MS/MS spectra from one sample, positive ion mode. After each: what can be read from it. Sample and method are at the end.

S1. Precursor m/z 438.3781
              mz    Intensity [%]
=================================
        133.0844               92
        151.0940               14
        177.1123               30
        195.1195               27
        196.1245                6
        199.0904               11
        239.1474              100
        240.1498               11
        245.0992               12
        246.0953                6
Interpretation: C23H52NO6+; most likely C23H48O6 as [M+NH4]+. No structure assigned. Class: Organooxygen compounds. (p = 0.87). Retention 571 s.
Candidates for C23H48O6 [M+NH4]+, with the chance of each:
2-[2-[2-[2-(2-tridecoxyethoxy)ethoxy]ethoxy]ethoxy]ethanol, CCCCCCCCCCCCCOCCOCCOCCOCCOCCO, p=0.13
CCCCCCCCCCCC(C)OCCOCCOCCOCCOCCO (in silico), p=0.12
something else, p=0.75
Peak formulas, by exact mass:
151.0940 C6H15O4+
195.1195 C8H19O5+
239.1474 C10H23O6+

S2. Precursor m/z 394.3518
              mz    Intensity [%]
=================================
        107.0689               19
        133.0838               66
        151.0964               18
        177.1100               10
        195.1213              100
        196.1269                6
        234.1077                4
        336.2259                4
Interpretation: Tentatively 2-[2-[2-(2-tridecan-7-yloxyethoxy)ethoxy]ethoxy]ethanol, CCCCCCC(CCCCCC)OCCOCCOCCOCCO or a related isomer (C21H44O5, [M+NH4]+). Class: Organooxygen compounds. (p = 0.52). Retention 571 s.
Candidates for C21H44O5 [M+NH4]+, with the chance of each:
2-[2-[2-(2-tridecoxyethoxy)ethoxy]ethoxy]ethanol, CCCCCCCCCCCCCOCCOCCOCCOCCO, p=0.30
2-[2-[2-(2-tridecan-7-yloxyethoxy)ethoxy]ethoxy]ethanol, CCCCCCC(CCCCCC)OCCOCCOCCOCCO, p=0.03
CCCCCCCCCCCC(C)OCCOCCOCCOCCO (in silico), p=0.03
something else, p=0.64
Peak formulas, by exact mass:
107.0689 C4H11O3+
195.1213 C8H19O5+

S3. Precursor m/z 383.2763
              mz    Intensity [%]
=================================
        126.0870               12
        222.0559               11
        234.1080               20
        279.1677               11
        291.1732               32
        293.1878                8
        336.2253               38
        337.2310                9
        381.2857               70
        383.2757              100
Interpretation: Formula: undetermined. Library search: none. Retention 580 s.

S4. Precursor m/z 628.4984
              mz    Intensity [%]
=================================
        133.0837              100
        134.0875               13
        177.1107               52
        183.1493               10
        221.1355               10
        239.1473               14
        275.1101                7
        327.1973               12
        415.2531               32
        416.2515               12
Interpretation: C32H70NO10+; most likely C32H66O10 as [M+NH4]+. No structure assigned. Class: Organooxygen compounds. (p = 0.73). Retention 586 s.
Candidates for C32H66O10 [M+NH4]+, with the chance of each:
CCCCCCCCCCCCCCOCCOCCOCCOCCOCCOCCOCCOCCOCCO, p=0.51
something else, p=0.49
Peak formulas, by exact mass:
133.0837 C6H13O3+
177.1107 C8H17O4+
221.1355 C10H21O5+
239.1473 C10H23O6+
275.1101 C12H19O7+
327.1973 C14H31O8+

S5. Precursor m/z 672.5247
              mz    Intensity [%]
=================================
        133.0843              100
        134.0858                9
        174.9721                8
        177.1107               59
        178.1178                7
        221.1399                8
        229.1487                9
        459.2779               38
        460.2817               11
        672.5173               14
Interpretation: Tentative composition C34H74NO11+. This scan alone may not settle the call. (p = 0.73). Retention 586 s.
Candidates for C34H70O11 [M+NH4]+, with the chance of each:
CCCCCCCCCCCCCCOCCOCCOCCOCCOCCOCCOCCOCCOCCOCCO, p=0.13
something else, p=0.87
Peak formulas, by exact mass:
133.0843 C6H13O3+
177.1107 C8H17O4+
459.2779 C20H43O11+
672.5173 precursor

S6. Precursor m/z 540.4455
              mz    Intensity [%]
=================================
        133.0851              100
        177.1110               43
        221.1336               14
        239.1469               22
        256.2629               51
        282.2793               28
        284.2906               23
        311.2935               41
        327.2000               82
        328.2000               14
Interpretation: Tentative composition C28H62NO8+. This scan alone may not settle the call. (p = 0.73). Retention 589 s.
Peak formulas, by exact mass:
239.1469 C10H23O6+
284.2906 C18H38NO+
327.2000 C14H31O8+

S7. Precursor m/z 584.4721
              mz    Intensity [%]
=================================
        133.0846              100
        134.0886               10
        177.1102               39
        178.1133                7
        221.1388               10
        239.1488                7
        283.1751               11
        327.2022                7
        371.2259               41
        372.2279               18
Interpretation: Tentative composition C30H66NO9+. Class: Organooxygen compounds. (p = 0.66). Retention 589 s.
Candidates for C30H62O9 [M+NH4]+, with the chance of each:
CCCCCCCCCCCCCCOCCOCCOCCOCCOCCOCCOCCOCCO, p=0.47
something else, p=0.53
Peak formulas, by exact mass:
133.0846 C6H13O3+
177.1102 C8H17O4+
221.1388 C13H19NO2+•
283.1751 C15H25NO4+•
371.2259 C16H35O9+

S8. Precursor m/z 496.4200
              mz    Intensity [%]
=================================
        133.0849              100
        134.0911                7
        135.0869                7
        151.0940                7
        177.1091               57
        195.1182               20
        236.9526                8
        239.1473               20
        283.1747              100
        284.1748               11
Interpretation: Tentative composition C26H58NO7+. This scan alone may not settle the call. Retention 592 s.

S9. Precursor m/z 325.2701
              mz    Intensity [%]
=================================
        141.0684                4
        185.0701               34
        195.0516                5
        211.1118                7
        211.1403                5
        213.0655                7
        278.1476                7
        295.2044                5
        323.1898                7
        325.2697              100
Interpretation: Formula: undetermined. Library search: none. Retention 593 s.

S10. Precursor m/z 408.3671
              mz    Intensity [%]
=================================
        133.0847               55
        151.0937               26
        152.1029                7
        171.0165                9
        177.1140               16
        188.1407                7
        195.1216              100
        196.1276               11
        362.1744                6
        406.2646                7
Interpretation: C22H50NO5+; most likely C22H46O5 as [M+NH4]+. No structure assigned. Class: Organooxygen compounds. This scan alone may not settle the call. (p = 0.77). Retention 594 s.
Candidates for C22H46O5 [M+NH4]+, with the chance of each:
2-[2-[2-(2-tetradecoxyethoxy)ethoxy]ethoxy]ethanol, CCCCCCCCCCCCCCOCCOCCOCCOCCO, p=0.31
CCCCCCCCCCCCC(C)OCCOCCOCCOCCO (in silico), p=0.03
something else, p=0.66
Peak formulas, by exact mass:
195.1216 C8H19O5+

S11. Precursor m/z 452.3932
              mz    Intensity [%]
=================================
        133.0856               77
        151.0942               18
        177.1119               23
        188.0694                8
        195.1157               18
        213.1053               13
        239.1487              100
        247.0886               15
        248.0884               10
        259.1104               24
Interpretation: C24H54NO6+; most likely C24H50O6 as [M+NH4]+. No structure assigned. Retention 594 s.

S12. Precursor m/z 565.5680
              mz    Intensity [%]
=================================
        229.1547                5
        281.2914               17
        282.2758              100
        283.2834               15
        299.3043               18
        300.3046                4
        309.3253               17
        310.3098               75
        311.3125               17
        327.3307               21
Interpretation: [M+H]+ of C36H72N2O2; probably N-[2-(hexadecanoylamino)ethyl]octadecanamide, CCCCCCCCCCCCCCCCCC(=O)NCCNC(=O)CCCCCCCCCCCCCCC or a near isomer. Class: Fatty Acyls. This scan alone may not settle the call. (p = 0.74). Retention 601 s.
Candidates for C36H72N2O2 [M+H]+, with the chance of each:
N-[2-(hexadecanoylamino)ethyl]octadecanamide, CCCCCCCCCCCCCCCCCC(=O)NCCNC(=O)CCCCCCCCCCCCCCC, p=0.74
something else, p=0.26
Peak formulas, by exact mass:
281.2914 C18H37N2+
282.2758 C18H36NO+
299.3043 C18H39N2O+
309.3253 C20H41N2+

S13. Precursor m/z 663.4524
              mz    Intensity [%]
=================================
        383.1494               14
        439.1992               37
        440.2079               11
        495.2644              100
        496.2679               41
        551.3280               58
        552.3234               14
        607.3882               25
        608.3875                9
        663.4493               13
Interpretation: Likely Tris(2,4-di-tert-butylphenyl)phosphate, CC(C)(C)c1ccc(OP(=O)(Oc2ccc(C(C)(C)C)cc2C(C)(C)C)Oc2ccc(C(C)(C)C)cc2C(C)(C)C)c(C(C)(C)C)c1 (C42H63O4P, [M+H]+). Retention 607 s.

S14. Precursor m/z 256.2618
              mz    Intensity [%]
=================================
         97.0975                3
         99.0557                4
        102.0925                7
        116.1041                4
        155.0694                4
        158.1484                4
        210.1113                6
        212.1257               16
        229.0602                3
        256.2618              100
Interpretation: Tentative composition C16H34NO+. This scan alone may not settle the call. Retention 608 s.

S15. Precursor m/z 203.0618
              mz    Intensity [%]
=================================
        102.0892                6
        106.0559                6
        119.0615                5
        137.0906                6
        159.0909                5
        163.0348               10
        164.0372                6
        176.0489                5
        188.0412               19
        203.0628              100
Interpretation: The ion is C11H11N2S+. This scan alone may not settle the call. Retention 613 s.

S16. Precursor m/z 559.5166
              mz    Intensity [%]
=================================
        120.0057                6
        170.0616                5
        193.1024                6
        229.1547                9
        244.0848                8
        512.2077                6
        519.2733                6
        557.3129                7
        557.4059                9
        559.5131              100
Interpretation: The ion is C34H68N2NaO2+. Another ion of the same compound would help confirm this. Retention 617 s.

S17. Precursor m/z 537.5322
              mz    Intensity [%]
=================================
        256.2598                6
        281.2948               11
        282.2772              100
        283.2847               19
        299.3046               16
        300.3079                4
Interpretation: Tentatively N-[2-(hexadecanoylamino)ethyl]hexadecanamide, CCCCCCCCCCCCCCCC(=O)NCCNC(=O)CCCCCCCCCCCCCCC or a related isomer (C34H68N2O2, [M+H]+). This scan alone may not settle the call. (p = 0.70). Retention 618 s.
Candidates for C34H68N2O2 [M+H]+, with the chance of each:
N-[2-(hexadecanoylamino)ethyl]hexadecanamide, CCCCCCCCCCCCCCCC(=O)NCCNC(=O)CCCCCCCCCCCCCCC, p=0.70
something else, p=0.30
Peak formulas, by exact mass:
256.2598 C16H34NO+
282.2772 C18H36NO+
299.3046 C18H39N2O+

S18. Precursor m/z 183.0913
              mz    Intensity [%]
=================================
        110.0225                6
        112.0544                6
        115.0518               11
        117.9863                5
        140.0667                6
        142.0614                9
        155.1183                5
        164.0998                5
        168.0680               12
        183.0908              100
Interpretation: The ion is C12H11N2+. Retention 620 s.

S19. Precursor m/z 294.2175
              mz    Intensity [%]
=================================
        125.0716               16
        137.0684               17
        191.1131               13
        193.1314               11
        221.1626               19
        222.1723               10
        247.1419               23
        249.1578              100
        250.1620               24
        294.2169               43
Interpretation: Precursor loses C2H7N to 249.1578. Formula: undetermined. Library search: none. Retention 634 s.

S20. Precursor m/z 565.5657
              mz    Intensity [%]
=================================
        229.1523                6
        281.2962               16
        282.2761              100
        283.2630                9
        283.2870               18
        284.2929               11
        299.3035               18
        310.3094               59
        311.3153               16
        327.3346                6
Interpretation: C36H73N2O2+; most likely C36H72N2O2 as [M+H]+. No structure assigned. (p = 0.81). Retention 640 s.
Candidates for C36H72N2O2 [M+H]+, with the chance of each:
N-[2-(hexadecanoylamino)ethyl]octadecanamide, CCCCCCCCCCCCCCCCCC(=O)NCCNC(=O)CCCCCCCCCCCCCCC, p=0.21
N-[4-(hexadecanoylamino)butyl]hexadecanamide, CCCCCCCCCCCCCCCC(=O)NCCCCNC(=O)CCCCCCCCCCCCCCC, p=0.05
something else, p=0.74
Peak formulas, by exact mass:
282.2761 C18H36NO+
284.2929 C18H38NO+
299.3035 C18H39N2O+
327.3346 C20H43N2O+

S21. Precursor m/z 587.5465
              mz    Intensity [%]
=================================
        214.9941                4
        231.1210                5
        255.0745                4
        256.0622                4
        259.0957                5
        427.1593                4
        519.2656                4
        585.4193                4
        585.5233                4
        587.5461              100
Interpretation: The ion is C36H72N2NaO2+. Another ion of the same compound would help confirm this. Retention 644 s.

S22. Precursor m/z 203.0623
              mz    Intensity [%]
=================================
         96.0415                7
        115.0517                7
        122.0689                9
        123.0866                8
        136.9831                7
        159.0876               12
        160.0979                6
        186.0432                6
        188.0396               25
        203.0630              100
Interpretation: The ion is C11H11N2S+. This scan alone may not settle the call. Retention 649 s.

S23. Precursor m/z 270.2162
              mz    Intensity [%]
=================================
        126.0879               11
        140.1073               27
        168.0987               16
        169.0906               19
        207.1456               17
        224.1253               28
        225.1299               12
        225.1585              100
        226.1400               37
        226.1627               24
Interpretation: Tentative composition C14H28N3O2+. This scan alone may not settle the call. Much of the strong signal is not assigned to this ion. Retention 667 s.

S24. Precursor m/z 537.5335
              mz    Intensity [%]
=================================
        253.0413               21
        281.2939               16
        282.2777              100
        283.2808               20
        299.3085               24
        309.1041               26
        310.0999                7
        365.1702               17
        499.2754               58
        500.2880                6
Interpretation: [M+H]+ of C34H68N2O2; probably N-[2-(hexadecanoylamino)ethyl]hexadecanamide, CCCCCCCCCCCCCCCC(=O)NCCNC(=O)CCCCCCCCCCCCCCC or a near isomer. Retention 667 s.

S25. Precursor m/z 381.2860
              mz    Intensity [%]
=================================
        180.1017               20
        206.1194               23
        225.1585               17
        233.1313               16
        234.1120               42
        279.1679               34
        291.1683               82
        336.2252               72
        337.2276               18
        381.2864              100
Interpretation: Precursor loses C2H7N to 336.2252. Formula: undetermined. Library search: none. Retention 677 s.

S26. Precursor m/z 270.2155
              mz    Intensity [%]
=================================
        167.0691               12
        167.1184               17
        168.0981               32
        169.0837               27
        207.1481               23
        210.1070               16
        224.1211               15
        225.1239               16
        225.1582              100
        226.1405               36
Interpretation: Tentative composition C14H28N3O2+. This scan alone may not settle the call. Retention 701 s.

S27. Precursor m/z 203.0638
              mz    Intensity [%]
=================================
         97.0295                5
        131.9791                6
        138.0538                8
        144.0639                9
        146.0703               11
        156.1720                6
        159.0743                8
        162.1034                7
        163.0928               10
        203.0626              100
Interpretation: Tentative composition C11H11N2S+. This scan alone may not settle the call. Retention 721 s.

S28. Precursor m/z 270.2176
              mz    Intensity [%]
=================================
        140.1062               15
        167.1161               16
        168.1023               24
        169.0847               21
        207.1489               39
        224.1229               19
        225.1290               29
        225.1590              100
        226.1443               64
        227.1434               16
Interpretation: The ion is C14H28N3O2+. This scan alone may not settle the call. Retention 731 s.

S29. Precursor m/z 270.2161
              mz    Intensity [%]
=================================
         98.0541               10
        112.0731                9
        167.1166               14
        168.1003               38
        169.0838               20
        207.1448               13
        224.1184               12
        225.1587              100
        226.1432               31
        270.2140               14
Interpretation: Tentative composition C14H28N3O2+. (p = 0.86). Retention 763 s.
Peak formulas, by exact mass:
167.1166 C9H15N2O+
168.1003 C9H14NO2+
225.1587 C12H21N2O2+
270.2140 precursor

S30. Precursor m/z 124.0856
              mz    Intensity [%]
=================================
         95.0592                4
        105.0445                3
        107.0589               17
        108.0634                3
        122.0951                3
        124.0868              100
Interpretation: Precursor loses NH3 to 107.0589. Small ions: 107.0589 C6H7N2+, 95.0592 C5H7N2+. Formula: undetermined. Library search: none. Retention 781 s.

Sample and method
Source: Staphylococcus aureus
Acquired on: maXis
Setting: anaerobic culture
Medium: BHI liquid medium
Strain: JE2
Method: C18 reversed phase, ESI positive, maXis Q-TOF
Material: culture supernatant XAD16 extract
Treatment: monoculture
Dataset: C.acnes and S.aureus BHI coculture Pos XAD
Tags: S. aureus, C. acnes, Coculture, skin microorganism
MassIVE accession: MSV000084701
